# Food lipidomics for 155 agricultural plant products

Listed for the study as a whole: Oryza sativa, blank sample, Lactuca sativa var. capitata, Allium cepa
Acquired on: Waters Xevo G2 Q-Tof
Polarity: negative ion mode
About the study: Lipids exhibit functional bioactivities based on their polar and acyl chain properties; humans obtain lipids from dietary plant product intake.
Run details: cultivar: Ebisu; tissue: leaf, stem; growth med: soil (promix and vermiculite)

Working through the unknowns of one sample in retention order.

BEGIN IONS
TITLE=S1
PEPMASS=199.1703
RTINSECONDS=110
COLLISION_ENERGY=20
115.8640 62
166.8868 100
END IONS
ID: Ion formula probably C12H23O2-. This scan alone may not settle the call. Some main peaks are unassigned, so the spectrum may be mixed.

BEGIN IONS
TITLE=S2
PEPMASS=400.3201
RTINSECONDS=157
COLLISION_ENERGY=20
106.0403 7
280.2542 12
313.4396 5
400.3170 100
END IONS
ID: Ion formula probably C26H42NO2-. Another ion of the same compound would help confirm this.

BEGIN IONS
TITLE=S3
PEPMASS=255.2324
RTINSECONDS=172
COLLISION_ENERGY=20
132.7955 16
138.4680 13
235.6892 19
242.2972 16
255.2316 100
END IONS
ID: Composition C16H31O2-; not identified further. This scan alone may not settle the call.

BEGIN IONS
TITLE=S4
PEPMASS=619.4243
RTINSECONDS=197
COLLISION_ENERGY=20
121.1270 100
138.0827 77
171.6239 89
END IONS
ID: Composition C36H59O8-; not identified further. This scan alone may not settle the call. Some main peaks are unassigned, so the spectrum may be mixed.

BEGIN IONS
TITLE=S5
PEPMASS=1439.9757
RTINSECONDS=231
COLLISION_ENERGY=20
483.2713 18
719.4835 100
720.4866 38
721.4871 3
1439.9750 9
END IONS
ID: Composition C76H145O20P2-; not identified further. Another ion of the same compound would help confirm this. Some main peaks are unassigned, so the spectrum may be mixed.

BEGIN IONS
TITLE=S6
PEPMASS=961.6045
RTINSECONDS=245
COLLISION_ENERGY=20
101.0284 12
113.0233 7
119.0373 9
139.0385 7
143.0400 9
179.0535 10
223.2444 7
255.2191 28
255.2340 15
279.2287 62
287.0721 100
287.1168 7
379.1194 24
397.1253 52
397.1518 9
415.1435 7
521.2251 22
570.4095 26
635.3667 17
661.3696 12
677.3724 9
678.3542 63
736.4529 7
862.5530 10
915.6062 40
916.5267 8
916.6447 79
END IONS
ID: A weak lead: PI 40:3, C49H89O13P, [M+HCOO]-. (p = 0.56).
Peak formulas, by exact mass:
- 661.3696 C33H58O11P-
- 287.0721 C19H11O3-
- 255.2340 C16H31O2-
- 223.2444 C16H31-
- 139.0385 C7H7O3-
- 113.0233 C5H5O3-

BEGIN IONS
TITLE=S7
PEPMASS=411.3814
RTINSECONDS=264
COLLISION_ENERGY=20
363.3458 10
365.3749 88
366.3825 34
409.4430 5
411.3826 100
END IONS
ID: Ion formula probably C26H51O3-. (p = 0.66).
Peak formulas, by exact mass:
- 411.3826 C26H51O3- (precursor)
- 365.3749 C25H49O- (CH2O2 lost)

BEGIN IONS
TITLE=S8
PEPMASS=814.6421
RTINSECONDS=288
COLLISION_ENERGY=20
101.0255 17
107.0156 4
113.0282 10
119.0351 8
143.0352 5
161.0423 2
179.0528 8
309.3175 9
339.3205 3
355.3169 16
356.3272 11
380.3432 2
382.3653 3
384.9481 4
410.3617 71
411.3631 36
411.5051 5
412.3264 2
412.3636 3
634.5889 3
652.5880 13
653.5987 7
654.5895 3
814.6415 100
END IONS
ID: A weak lead: HexCer 40:1;O4, C46H89NO10, [M-H]-. (p = 0.63).
Peak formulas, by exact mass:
- 814.6415 C46H88NO10- (precursor)
- 654.5895 C43H76NO3-
- 652.5880 C40H78NO5-
- 634.5889 C44H76NO-
- 411.3631 C29H47O-
- 410.3617 C25H48NO3-
- 382.3653 C24H48NO2-
- 309.3175 C21H41O-
- 143.0352 C6H7O4-
- 119.0351 C4H7O4-
- 101.0255 C4H5O3-
